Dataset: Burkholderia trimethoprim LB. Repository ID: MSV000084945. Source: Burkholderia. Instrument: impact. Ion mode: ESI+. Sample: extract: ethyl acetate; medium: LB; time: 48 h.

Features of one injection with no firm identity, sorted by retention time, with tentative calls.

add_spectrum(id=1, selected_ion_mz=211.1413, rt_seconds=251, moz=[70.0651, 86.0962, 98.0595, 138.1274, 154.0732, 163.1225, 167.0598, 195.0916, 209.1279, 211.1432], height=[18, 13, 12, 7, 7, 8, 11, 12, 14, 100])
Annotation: [M+H]+ of C11H18N2O2; a weak lead is Cyclo(proline-leucine), CC(C)CC1NC(=O)C2CCCN2C1=O or something close to it. Class: Carboxylic acids and derivatives. (p = 0.59).
Peaks:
- 211.1432 C11H19N2O2+ precursor
- 163.1225 C10H15N2+
- 138.1274 C9H16N+
- 98.0595 C5H8NO+
- 86.0962 C5H12N+
- 70.0651 C4H8N+
Candidates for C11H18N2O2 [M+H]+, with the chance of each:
- Cyclo(proline-leucine), CC(C)CC1NC(=O)C2CCCN2C1=O, p=59%
- not listed, p=41%

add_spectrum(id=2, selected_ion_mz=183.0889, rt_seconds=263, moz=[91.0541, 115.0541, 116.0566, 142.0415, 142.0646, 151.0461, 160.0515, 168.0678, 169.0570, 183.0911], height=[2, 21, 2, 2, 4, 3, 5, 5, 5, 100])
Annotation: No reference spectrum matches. No confident formula. Small ions: 115.0541 C9H7+, 91.0541 C7H7+.

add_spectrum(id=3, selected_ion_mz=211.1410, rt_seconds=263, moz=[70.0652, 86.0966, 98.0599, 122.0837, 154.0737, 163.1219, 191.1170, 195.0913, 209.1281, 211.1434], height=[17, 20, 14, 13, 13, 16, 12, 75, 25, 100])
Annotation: Likely formula C11H18N2O2 ([M+H]+, ion C11H19N2O2+).

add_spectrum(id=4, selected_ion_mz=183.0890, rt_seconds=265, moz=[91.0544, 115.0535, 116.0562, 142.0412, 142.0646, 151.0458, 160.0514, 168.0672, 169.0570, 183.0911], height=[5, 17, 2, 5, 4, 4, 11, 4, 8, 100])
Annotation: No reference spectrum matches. No confident formula. Small ions: 91.0544 C7H7+.

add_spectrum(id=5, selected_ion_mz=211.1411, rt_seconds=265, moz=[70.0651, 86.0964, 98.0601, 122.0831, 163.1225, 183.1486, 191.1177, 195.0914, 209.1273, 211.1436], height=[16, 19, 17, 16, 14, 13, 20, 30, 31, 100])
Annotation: Likely formula C11H18N2O2 ([M+H]+, ion C11H19N2O2+). Class: Carboxylic acids and derivatives. (p = 0.81).
Peaks:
- 211.1436 C11H19N2O2+ precursor
- 183.1486 C10H19N2O+
- 163.1225 C10H15N2+
- 98.0601 C5H8NO+
- 86.0964 C5H12N+
- 70.0651 C4H8N+
Candidates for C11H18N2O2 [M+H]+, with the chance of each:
- Cyclo(proline-leucine), CC(C)CC1NC(=O)C2CCCN2C1=O, p=23%
- not listed, p=77%

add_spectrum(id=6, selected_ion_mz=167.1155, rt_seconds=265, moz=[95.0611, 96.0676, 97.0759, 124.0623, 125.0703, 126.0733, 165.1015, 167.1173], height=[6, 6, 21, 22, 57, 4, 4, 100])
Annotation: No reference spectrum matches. No confident formula. Small ions: 97.0759 C5H9N2+, 95.0611 C5H7N2+.

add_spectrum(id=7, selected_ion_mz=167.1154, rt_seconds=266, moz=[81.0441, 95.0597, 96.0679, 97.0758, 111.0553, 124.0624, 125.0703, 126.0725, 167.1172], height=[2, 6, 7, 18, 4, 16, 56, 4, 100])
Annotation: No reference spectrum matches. No confident formula. Small ions: 97.0758 C5H9N2+.

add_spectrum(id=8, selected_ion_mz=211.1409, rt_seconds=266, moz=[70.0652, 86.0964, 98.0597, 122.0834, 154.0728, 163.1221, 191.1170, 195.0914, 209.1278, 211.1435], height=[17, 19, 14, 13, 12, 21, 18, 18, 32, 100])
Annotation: Likely formula C11H18N2O2 ([M+H]+, ion C11H19N2O2+). Class: Carboxylic acids and derivatives. (p = 0.81).
Peaks:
- 211.1435 C11H19N2O2+ precursor
- 163.1221 C10H15N2+
- 98.0597 C5H8NO+
- 86.0964 C5H12N+
- 70.0652 C4H8N+
Candidates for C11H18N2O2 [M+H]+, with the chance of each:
- Cyclo(proline-leucine), CC(C)CC1NC(=O)C2CCCN2C1=O, p=23%
- not listed, p=77%

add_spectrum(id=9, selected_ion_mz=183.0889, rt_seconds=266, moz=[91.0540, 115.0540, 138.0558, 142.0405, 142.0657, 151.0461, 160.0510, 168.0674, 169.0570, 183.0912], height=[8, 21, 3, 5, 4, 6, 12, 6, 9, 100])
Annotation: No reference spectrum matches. No confident formula. Small ions: 138.0558 C7H8NO2+, 115.0540 C9H7+, 91.0540 C7H7+.

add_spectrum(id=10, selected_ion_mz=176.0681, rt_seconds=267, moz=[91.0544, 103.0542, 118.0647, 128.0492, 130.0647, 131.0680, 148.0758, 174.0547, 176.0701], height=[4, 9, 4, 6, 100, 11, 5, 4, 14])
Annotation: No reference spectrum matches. No confident formula.

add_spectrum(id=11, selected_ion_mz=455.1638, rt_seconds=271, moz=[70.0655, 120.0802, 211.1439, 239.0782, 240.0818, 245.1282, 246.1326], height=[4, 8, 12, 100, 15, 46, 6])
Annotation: Best ion formula, uncertain: C24H24N4NaO4+. (p = 0.58).
Peaks:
- 120.0802 C8H10N+

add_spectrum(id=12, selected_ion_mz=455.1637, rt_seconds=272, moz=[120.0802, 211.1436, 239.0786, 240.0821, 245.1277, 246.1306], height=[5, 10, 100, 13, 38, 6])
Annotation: Best ion formula, uncertain: C24H24N4NaO4+. (p = 0.58).
Peaks:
- 120.0802 C8H10N+

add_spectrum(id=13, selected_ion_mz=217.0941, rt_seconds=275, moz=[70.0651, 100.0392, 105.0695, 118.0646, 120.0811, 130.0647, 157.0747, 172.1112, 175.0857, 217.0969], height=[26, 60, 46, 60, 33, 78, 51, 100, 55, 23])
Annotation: Likely formula C12H12N2O2 ([M+H]+, ion C12H13N2O2+). (p = 0.86).
Peaks:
- 217.0969 C12H13N2O2+ precursor
- 175.0857 C10H11N2O+
- 157.0747 C10H9N2+
- 130.0647 C9H8N+
- 120.0811 C8H10N+
- 118.0646 C8H8N+
- 105.0695 C8H9+
- 100.0392 C4H6NO2+
- 70.0651 C4H8N+
Candidates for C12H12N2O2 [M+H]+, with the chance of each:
- N-Acetyl-beta-oxotryptamine, CC(=O)NCC(=O)c1c[nH]c2ccccc12, p=14%
- not listed, p=86%

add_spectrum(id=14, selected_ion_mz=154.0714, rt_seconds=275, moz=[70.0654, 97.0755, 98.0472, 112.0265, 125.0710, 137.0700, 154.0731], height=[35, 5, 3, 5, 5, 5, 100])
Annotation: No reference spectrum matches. Ranked ion formulas (unconfirmed): C4H12NO5+ (35% of fragment height).

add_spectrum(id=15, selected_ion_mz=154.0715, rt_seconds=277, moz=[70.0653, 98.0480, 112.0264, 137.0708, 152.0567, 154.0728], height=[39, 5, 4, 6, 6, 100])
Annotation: Best ion formula, uncertain: C5H8N5O+. (p = 0.51).
Candidates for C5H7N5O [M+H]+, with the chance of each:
- Hydracarbazine, NNc1ccc(C(N)=O)nn1, p=26%
- not listed, p=74%

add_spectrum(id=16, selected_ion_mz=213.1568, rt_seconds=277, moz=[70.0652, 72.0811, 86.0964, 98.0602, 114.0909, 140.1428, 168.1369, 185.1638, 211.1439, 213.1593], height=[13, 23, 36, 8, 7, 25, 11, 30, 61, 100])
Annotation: Composition C11H21N2O2+; not identified further. Class: Carboxylic acids and derivatives. (p = 0.92).
Peaks:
- 213.1593 C11H21N2O2+ precursor
- 185.1638 C10H21N2O+
- 168.1369 C10H18NO+
- 140.1428 C9H18N+
- 114.0909 C6H12NO+
- 98.0602 C5H8NO+
- 86.0964 C5H12N+
- 72.0811 C4H10N+
- 70.0652 C4H8N+

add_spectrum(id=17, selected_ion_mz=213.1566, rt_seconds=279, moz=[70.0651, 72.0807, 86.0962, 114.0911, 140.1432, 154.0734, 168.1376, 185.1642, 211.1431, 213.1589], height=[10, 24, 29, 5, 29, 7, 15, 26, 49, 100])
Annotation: Composition C11H21N2O2+; not identified further. Class: Carboxylic acids and derivatives. (p = 0.92).
Peaks:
- 213.1589 C11H21N2O2+ precursor
- 185.1642 C10H21N2O+
- 168.1376 C10H18NO+
- 140.1432 C9H18N+
- 114.0911 C6H12NO+
- 86.0962 C5H12N+
- 72.0807 C4H10N+
- 70.0651 C4H8N+

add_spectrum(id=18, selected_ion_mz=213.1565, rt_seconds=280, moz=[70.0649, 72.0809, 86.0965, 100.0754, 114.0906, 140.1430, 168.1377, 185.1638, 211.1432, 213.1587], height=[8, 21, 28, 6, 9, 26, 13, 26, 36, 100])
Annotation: Composition C11H21N2O2+; not identified further. Class: Carboxylic acids and derivatives. (p = 0.92).
Peaks:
- 213.1587 C11H21N2O2+ precursor
- 185.1638 C10H21N2O+
- 168.1377 C10H18NO+
- 140.1430 C9H18N+
- 114.0906 C6H12NO+
- 100.0754 C5H10NO+
- 86.0965 C5H12N+
- 72.0809 C4H10N+
- 70.0649 C4H8N+

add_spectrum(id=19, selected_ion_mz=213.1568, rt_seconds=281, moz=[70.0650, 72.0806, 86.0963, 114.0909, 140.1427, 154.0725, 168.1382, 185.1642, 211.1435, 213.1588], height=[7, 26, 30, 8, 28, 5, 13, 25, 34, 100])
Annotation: Composition C11H21N2O2+; not identified further. Class: Carboxylic acids and derivatives. (p = 0.92).
Peaks:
- 213.1588 C11H21N2O2+ precursor
- 185.1642 C10H21N2O+
- 168.1382 C10H18NO+
- 140.1427 C9H18N+
- 114.0909 C6H12NO+
- 86.0963 C5H12N+
- 72.0806 C4H10N+
- 70.0650 C4H8N+

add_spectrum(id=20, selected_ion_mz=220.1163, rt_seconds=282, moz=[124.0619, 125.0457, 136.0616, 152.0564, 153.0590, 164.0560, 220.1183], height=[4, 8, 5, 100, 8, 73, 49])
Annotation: Likely formula C10H13N5O ([M+H]+, ion C10H14N5O+). (p = 0.85).
Peaks:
- 220.1183 C10H14N5O+ precursor
- 164.0560 C6H6N5O+
- 152.0564 C5H6N5O+
- 136.0616 C5H6N5+
- 125.0457 C4H5N4O+

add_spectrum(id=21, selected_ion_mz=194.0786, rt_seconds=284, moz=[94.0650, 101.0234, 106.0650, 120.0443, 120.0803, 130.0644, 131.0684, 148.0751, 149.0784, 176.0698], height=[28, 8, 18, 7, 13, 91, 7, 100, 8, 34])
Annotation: [M+H]+ of C10H11NO3; best candidate, uncertain: 4-(2-aminophenyl)-4-oxobutanoic acid, Nc1ccccc1C(=O)CCC(=O)O. (p = 0.54).
Peaks:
- 176.0698 C10H10NO2+
- 148.0751 C9H10NO+
- 130.0644 C9H8N+
- 120.0803 C8H10N+
- 120.0443 C7H6NO+
- 106.0650 C7H8N+
- 101.0234 C4H5O3+
- 94.0650 C6H8N+
Candidates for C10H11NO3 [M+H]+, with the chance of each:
- 4-(2-aminophenyl)-4-oxobutanoic acid, Nc1ccccc1C(=O)CCC(=O)O, p=54%
- not listed, p=46%

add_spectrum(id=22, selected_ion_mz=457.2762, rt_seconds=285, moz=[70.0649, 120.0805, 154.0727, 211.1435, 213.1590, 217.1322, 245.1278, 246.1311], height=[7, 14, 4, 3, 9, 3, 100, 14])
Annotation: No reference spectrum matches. No confident formula. Small ions: 120.0805 C8H10N+, 70.0649 C4H8N+.

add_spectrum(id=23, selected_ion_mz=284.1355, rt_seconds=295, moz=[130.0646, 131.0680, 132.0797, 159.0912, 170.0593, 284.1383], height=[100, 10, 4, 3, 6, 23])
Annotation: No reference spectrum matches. No confident formula.

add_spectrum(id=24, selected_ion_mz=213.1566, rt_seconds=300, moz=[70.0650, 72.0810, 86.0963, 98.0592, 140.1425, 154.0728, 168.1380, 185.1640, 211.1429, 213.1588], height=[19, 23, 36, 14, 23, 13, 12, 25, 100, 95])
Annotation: Composition C11H21N2O2+; not identified further. Class: Carboxylic acids and derivatives. (p = 0.92).
Peaks:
- 213.1588 C11H21N2O2+ precursor
- 185.1640 C10H21N2O+
- 168.1380 C10H18NO+
- 140.1425 C9H18N+
- 98.0592 C5H8NO+
- 86.0963 C5H12N+
- 72.0810 C4H10N+
- 70.0650 C4H8N+

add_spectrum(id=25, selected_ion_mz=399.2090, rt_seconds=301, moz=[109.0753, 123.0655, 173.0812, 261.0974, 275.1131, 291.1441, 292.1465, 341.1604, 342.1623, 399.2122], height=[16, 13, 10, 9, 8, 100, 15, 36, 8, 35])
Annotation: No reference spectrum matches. Ranked ion formulas (unconfirmed): C19H31N2O7+ (88% of fragment height).

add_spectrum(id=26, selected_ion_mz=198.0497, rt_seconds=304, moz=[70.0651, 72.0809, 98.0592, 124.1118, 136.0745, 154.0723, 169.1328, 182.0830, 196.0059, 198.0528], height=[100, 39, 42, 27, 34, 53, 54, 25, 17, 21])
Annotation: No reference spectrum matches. No confident formula.

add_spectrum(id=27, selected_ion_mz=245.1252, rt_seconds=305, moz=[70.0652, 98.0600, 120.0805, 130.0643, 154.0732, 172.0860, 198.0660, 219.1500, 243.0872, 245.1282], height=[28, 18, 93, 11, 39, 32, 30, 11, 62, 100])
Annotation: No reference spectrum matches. No confident formula. Small ions: 120.0805 C8H10N+, 70.0652 C4H8N+.

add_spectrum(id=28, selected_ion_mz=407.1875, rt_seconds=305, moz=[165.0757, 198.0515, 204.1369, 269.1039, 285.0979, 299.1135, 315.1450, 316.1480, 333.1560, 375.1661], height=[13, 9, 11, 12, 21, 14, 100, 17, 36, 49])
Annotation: Likely formula C19H26N4O6 ([M+H]+, ion C19H27N4O6+). (p = 0.76).
Peaks:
- 375.1661 C18H23N4O5+
- 333.1560 C16H21N4O4+
- 315.1450 C16H19N4O3+
- 204.1369 C13H18NO+
- 198.0515 C7H8N3O4+

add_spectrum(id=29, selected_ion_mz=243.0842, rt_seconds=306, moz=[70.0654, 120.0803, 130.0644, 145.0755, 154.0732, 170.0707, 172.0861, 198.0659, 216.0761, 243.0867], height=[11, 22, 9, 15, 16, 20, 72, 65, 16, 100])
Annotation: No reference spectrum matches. No confident formula. Small ions: 70.0654 C4H8N+.

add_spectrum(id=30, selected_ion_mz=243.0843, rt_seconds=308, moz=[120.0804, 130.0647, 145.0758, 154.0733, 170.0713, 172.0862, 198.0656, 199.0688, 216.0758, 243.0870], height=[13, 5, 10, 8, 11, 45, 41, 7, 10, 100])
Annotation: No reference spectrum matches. No confident formula.

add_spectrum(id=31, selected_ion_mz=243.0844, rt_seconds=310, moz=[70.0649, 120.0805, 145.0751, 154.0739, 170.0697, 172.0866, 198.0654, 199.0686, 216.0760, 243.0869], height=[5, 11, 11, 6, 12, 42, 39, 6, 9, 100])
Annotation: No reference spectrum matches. No confident formula. Small ions: 120.0805 C8H10N+, 70.0649 C4H8N+.

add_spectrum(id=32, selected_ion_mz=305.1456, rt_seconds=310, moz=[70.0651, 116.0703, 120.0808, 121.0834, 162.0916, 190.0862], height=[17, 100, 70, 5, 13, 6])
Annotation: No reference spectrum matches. Ranked ion formulas (unconfirmed): C11H21N4O6+ (100% of fragment height). Small ions: 120.0808 C8H10N+, 116.0703 C5H10NO2+, 70.0651 C4H8N+.

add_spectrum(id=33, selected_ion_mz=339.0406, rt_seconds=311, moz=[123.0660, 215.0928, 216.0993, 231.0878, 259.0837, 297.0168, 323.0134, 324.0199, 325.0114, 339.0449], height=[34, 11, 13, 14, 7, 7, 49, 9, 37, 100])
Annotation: [M+H]+ of C13H15BrN4O2, probably Brodimoprim, COc1cc(Cc2cnc(N)nc2N)cc(OC)c1Br. Class: Phenol ethers. (p = 0.78).
Peaks:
- 339.0449 C13H16BrN4O2+ precursor
- 323.0134 C12H12BrN4O2+
- 231.0878 C11H11N4O2+
- 215.0928 C11H11N4O+
- 123.0660 C5H7N4+ (*Cc1cnc(N)nc1N)
Candidates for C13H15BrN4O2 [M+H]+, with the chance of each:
- Brodimoprim, COc1cc(Cc2cnc(N)nc2N)cc(OC)c1Br, p=78%
- COc1cc(Cc2cnc(N)nc2N)cc(Br)c1OC, p=12%
- not listed, p=10%

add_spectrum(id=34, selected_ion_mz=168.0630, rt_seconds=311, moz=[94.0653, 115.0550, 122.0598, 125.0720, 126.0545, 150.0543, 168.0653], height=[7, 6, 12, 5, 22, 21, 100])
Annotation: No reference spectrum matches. No confident formula.
